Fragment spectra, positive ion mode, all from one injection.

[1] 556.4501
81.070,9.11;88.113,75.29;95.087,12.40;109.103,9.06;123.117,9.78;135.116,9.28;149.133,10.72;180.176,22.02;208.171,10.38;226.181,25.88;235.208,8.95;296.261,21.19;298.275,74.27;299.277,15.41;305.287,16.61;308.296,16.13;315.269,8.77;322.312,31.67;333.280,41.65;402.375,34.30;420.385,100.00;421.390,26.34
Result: Fragments with one fitting formula: 149.133 C11H17+, 123.117 C9H15+, 88.113 C5H14N+, 81.070 C6H9+. Ranked ion formulas (unconfirmed): C32H63NO4P+ (64% of fragment height). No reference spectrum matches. Elutes at 623 s.

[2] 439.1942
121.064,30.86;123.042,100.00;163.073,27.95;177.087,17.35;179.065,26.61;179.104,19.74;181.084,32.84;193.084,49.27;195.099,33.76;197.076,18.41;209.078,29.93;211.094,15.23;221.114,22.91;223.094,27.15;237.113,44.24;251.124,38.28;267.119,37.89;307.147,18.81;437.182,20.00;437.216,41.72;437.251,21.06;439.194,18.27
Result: No confident formula. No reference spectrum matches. Elutes at 659 s.

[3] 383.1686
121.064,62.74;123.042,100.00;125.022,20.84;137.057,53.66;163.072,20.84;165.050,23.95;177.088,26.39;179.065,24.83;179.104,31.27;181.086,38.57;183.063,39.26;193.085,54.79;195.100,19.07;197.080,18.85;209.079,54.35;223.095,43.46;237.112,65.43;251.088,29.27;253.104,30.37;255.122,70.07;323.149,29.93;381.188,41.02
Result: Likely formula C17H28O8 ([M+Na]+, ion C17H28NaO8+). Elutes at 631 s.
Peak assignments: 255.122 C13H19O5+; 237.112 C13H17O4+; 223.095 C10H16NaO4+; 209.079 C9H14NaO4+; 197.080 C8H14NaO4+; 195.100 C9H16NaO3+; 183.063 C7H12NaO4+; 181.086 C10H13O3+; 179.104 C9H16NaO2+; 137.057 C6H10NaO2+; 125.022 C4H6NaO3+; 123.042 C5H8NaO2+; 121.064 C8H9O+

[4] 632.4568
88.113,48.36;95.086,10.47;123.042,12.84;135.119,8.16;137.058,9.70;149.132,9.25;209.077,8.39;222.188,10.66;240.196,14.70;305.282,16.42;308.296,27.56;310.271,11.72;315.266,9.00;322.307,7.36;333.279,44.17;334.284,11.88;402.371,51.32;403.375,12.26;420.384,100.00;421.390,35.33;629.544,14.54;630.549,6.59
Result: Fragments with one fitting formula: 149.132 C11H17+, 95.086 C7H11+, 88.113 C5H14N+. No confident formula. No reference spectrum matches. Elutes at 677 s.

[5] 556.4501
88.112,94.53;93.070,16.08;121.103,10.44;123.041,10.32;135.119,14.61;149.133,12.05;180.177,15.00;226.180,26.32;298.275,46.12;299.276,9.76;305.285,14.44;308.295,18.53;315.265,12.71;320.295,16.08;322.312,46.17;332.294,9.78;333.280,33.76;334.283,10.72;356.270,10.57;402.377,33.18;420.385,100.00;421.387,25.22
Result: Fragments with one fitting formula: 149.133 C11H17+, 93.070 C7H9+, 88.112 C5H14N+. No confident formula. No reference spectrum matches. Elutes at 624 s.

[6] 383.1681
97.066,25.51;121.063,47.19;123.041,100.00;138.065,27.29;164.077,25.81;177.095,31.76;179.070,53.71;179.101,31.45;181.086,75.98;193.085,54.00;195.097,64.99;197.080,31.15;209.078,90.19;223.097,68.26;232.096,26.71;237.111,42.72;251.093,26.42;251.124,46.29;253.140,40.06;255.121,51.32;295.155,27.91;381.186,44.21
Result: Likely formula C17H28O8 ([M+Na]+, ion C17H28NaO8+). A better scan would help confirm this. Elutes at 653 s.
Peak assignments: 295.155 C16H23O5+ (loss of CH5NaO3); 255.121 C11H20NaO5+; 223.097 C12H15O4+; 209.078 C9H14NaO4+; 197.080 C8H14NaO4+; 181.086 C10H13O3+; 123.041 C5H8NaO2+; 121.063 C6H10NaO+; 97.066 C6H9O+

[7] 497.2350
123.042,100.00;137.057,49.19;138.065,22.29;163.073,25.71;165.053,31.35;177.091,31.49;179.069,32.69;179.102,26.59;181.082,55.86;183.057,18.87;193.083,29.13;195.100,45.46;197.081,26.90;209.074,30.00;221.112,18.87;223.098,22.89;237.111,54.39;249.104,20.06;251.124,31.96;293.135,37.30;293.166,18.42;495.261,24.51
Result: Tentative composition C23H38NaO10+. Elutes at 685 s.
Peak assignments: 237.111 C11H18NaO4+; 223.098 C12H15O4+; 197.081 C10H13O4+; 195.100 C9H16NaO3+; 193.083 C9H14NaO3+; 177.091 C11H13O2+; 165.053 C7H10NaO3+; 163.073 C8H12NaO2+; 137.057 C6H10NaO2+; 123.042 C5H8NaO2+

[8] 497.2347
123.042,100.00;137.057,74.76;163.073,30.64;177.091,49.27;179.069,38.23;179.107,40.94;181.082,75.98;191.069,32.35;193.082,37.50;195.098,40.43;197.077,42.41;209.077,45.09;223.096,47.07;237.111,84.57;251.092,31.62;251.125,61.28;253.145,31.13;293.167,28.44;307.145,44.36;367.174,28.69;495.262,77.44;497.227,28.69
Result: Tentative composition C23H38NaO10+. A better scan would help confirm this. Elutes at 649 s.
Peak assignments: 367.174 C17H28NaO7+; 251.092 C13H15O5+; 237.111 C11H18NaO4+; 223.096 C12H15O4+; 191.069 C9H12NaO3+; 179.107 C11H15O2+; 177.091 C11H13O2+; 163.073 C8H12NaO2+; 137.057 C6H10NaO2+; 123.042 C5H8NaO2+

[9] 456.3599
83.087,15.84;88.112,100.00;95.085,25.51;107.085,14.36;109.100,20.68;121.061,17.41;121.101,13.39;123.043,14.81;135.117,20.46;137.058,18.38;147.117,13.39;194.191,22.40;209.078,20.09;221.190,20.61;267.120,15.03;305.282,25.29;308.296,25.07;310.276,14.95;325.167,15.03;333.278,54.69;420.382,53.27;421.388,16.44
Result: Neutral losses: HCl to 420.382. Fragments with one fitting formula: 147.117 C11H15+, 135.117 C10H15+, 121.101 C9H13+, 95.085 C7H11+, 88.112 C5H14N+. No confident formula. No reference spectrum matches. Elutes at 641 s.

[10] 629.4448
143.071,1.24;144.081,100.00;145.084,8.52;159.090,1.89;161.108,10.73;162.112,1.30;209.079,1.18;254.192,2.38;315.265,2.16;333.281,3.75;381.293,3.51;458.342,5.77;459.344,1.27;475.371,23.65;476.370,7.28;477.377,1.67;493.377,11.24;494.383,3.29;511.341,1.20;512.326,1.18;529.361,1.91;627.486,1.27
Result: Fragments with one fitting formula: 161.108 C10H13N2+. No confident formula. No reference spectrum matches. Elutes at 611 s.

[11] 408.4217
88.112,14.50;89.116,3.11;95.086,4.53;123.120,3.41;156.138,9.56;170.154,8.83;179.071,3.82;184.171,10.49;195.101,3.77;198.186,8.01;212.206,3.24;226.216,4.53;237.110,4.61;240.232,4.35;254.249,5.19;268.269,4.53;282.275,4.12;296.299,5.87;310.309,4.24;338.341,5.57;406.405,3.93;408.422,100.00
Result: Tentatively CCCCCCCCC=CCCCCCCCCCCCC(=O)NCCCCC or a related isomer (C27H53NO, [M+H]+). Elutes at 643 s.

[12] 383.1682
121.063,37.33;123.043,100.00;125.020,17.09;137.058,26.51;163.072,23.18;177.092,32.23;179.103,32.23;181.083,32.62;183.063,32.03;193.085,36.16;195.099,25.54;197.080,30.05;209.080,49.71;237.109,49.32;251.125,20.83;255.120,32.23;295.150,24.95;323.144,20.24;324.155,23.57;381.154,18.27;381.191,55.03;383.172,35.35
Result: Likely formula C17H28O8 ([M+Na]+, ion C17H28NaO8+). Elutes at 662 s.
Peak assignments: 383.172 precursor; 255.120 C11H20NaO5+; 251.125 C12H20NaO4+; 237.109 C11H18NaO4+; 209.080 C9H14NaO4+; 197.080 C8H14NaO4+; 195.099 C9H16NaO3+; 193.085 C11H13O3+; 183.063 C7H12NaO4+; 181.083 C8H14NaO3+; 177.092 C11H13O2+; 137.058 C6H10NaO2+; 123.043 C5H8NaO2+; 121.063 C6H10NaO+

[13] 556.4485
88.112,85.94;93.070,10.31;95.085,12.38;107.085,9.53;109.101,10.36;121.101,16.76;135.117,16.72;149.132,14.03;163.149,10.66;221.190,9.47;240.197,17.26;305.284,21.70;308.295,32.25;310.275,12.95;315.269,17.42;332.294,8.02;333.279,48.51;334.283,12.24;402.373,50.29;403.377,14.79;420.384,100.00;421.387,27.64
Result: Fragments with one fitting formula: 163.149 C12H19+, 149.132 C11H17+, 135.117 C10H15+, 121.101 C9H13+, 109.101 C8H13+, 107.085 C8H11+, 95.085 C7H11+, 93.070 C7H9+, 88.112 C5H14N+. Ranked ion formulas (unconfirmed): C34H58N3O3+ (91% of fragment height). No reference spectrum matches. Elutes at 640 s.

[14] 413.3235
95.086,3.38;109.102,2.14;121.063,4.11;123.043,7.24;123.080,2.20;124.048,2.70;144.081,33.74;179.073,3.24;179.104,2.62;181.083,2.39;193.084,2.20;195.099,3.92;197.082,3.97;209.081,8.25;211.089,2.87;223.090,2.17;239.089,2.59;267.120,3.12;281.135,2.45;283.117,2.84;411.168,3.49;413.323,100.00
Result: Fragments with one fitting formula: 109.102 C8H13+, 95.086 C7H11+. No confident formula. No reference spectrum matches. Elutes at 657 s.

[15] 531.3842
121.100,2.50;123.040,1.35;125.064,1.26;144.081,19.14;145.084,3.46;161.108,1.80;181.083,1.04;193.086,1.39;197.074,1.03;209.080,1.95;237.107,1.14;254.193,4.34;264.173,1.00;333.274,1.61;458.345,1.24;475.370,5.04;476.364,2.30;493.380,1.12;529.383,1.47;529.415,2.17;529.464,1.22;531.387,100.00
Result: Fragments with one fitting formula: 161.108 C10H13N2+. No confident formula. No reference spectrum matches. Elutes at 616 s.

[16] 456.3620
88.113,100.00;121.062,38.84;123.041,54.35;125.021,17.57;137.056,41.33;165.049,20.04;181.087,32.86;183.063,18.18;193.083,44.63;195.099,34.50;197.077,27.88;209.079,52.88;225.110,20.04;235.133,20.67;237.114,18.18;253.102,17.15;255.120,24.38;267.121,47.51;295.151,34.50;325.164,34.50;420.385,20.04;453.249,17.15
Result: Neutral losses: HCl to 420.385. Fragments with one fitting formula: 88.113 C5H14N+. No confident formula. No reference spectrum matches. Elutes at 635 s.

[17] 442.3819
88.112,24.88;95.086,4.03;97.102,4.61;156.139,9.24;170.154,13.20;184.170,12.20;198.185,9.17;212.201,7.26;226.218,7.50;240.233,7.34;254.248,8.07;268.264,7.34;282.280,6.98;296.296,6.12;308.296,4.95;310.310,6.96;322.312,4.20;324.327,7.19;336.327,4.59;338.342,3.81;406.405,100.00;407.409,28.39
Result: Neutral losses: HCl to 406.405. Fragments with one fitting formula: 170.154 C10H20NO+, 156.139 C9H18NO+, 88.112 C5H14N+. No confident formula. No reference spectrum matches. Elutes at 611 s.

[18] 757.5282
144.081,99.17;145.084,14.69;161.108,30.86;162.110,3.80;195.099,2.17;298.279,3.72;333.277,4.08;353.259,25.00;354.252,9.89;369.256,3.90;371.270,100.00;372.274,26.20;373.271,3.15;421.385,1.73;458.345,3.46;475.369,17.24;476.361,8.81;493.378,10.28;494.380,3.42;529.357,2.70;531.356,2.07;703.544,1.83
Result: Fragments with one fitting formula: 161.108 C10H13N2+. No confident formula. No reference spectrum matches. Elutes at 609 s.

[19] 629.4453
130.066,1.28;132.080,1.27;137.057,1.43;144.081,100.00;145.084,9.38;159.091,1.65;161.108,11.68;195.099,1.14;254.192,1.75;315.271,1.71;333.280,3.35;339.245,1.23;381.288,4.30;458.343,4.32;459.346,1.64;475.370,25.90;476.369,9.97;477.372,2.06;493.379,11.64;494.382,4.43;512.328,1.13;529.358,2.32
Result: Fragments with one fitting formula: 161.108 C10H13N2+. No confident formula. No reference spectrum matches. Elutes at 609 s.

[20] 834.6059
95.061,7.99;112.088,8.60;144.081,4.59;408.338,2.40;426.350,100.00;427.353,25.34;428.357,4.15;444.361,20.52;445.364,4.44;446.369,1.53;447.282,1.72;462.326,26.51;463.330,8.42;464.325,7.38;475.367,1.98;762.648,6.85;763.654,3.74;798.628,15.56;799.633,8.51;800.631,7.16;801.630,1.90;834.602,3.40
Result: Neutral losses: HCl to 798.628. Fragments with one fitting formula: 95.061 C5H7N2+. No confident formula. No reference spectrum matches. Elutes at 636 s.

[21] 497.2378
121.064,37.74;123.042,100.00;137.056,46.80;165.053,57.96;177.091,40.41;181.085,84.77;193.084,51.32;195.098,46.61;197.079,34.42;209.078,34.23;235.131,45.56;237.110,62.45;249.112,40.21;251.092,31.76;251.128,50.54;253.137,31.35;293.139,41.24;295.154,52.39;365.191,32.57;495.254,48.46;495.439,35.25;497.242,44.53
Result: Tentative composition C23H38NaO10+. A better scan would help confirm this. Elutes at 669 s.
Peak assignments: 497.242 precursor; 295.154 C16H23O5+; 293.139 C16H21O5+; 251.128 C14H19O4+; 251.092 C13H15O5+; 249.112 C14H17O4+; 237.110 C11H18NaO4+; 235.131 C12H20NaO3+; 197.079 C8H14NaO4+; 193.084 C9H14NaO3+; 181.085 C10H13O3+; 177.091 C11H13O2+; 165.053 C7H10NaO3+; 123.042 C5H8NaO2+; 121.064 C8H9O+

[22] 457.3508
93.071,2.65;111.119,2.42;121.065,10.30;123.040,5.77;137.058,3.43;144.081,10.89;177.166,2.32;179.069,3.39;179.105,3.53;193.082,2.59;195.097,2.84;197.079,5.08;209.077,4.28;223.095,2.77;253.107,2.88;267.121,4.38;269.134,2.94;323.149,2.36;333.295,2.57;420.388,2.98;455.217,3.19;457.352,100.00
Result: Fragments with one fitting formula: 121.065 C8H9O+. No confident formula. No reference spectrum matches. Elutes at 607 s.

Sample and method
Acquired on: maXis
Study design: Crude synthetic mixtures of N-acyl amides, made with fatty acids of different chain lengths and unsaturation, were analysed by LC-MS/MS. The spectra serve as reference standards for reverse metabolomics searches of public datasets. There is no biological comparison.
Material: synthetic N-acyl amide mixture from C22:2 fatty acid
Method: LC-MS/MS positive mode, maXis Q-ToF
Run type: standard
Title: Synthetic mixtures of acyl amides
